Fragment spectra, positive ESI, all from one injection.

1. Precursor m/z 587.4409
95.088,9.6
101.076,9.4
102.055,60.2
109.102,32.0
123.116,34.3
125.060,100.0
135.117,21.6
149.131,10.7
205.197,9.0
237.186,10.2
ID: Low-mass fragments fit 135.117 C10H15+, 109.102 C8H13+, 102.055 C4H8NO2+. Eluted at 265 s.

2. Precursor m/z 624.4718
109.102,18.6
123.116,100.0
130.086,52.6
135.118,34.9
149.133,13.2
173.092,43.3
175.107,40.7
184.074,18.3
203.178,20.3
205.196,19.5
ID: Low-mass fragments fit 149.133 C11H17+, 135.118 C10H15+, 109.102 C8H13+. Eluted at 271 s.

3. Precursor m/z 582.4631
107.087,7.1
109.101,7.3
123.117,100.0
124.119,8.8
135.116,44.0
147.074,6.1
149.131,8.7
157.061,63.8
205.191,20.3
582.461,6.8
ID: Low-mass fragments fit 123.117 C9H15+. Eluted at 274 s.

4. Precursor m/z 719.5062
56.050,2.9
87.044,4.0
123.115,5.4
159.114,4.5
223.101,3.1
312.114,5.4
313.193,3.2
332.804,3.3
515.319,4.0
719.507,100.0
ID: Low-mass fragments fit 87.044 C4H7O2+, 56.050 C3H6N+. Eluted at 276 s.

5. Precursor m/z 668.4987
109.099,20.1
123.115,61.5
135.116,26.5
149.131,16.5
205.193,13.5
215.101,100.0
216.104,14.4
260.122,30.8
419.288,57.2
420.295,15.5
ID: Likely formula C40H65N3O5 ([M+H]+, ion C40H66N3O5+). Confidence 0.75. Eluted at 280 s.
Peak formulas, by exact mass: 123.115 C9H15+; 135.116 C10H15+; 149.131 C11H17+; 205.193 C15H25+; 215.101 C9H15N2O4+; 260.122 C10H18N3O5+; 419.288 C24H39N2O4+
Candidates for C40H65N3O5 [M+H]+, with the chance of each: 0.38 halichonadin K, C=C1CCCC2(C)CCC(C(C)C)C(NC(=O)C3CC(O)CC(C(=O)NC4C(C(C)C)CCC5(C)CCCC(=C)C45)N3CC(=O)OC)C12; 0.04 C=C1CCCC2(C)CCC(C(C)C)C(NC(=O)C3CC(=O)CC(C(=O)NC4C(C(C)C)CCC5(C)CCCC(C)C45)N3CC(=O)OC)C12 (in silico); 0.58 not listed

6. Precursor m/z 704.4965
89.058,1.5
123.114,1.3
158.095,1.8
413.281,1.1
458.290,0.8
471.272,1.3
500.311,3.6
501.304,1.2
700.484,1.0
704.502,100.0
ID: Best ion formula, uncertain: C41H67N3NaO5+. This ion alone may not settle the call. Confidence 0.79. Eluted at 284 s.
Peak formulas, by exact mass: 501.304 C30H42N2NaO3+; 704.502 C41H67N3NaO5+ (precursor)

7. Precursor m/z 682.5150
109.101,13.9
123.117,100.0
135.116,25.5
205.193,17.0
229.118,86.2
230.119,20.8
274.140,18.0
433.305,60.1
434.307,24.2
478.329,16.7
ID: Likely formula C41H67N3O5 ([M+H]+, ion C41H68N3O5+). Confidence 0.73. Eluted at 284 s.
Peak formulas, by exact mass: 109.101 C8H13+; 123.117 C9H15+; 135.116 C10H15+; 205.193 C15H25+; 229.118 C10H17N2O4+; 274.140 C11H20N3O5+; 433.305 C25H41N2O4+

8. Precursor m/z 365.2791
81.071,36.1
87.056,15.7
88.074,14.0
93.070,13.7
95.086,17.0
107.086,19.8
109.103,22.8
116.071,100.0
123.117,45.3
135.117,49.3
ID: Formula candidates: C21H37N2O3+ (75% of fragment height). Top candidate: [M+H]+ of C21H36N2O3. Assuming C21H37N2O3+: fragments: 135.117 C10H15+, 123.117 C9H15+, 116.071 C5H10NO2+, 107.086 C8H11+, 95.086 C7H11+, 93.070 C7H9+, 88.074 C4H10NO+, 87.056 C3H7N2O+, 81.071 C6H9+. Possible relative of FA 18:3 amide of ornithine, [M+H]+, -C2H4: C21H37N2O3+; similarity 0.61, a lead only. Eluted at 285 s.

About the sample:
Study organism: Marine sponges, algae and tunicates
Study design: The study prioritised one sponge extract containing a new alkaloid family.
Method: UPLC-QTOF MS/MS, Agilent 6545
Material: marine sponge n-BuOH extract
Extract: n-BuOH partition of EtOH extract
Data set: Marine Specimens Lab
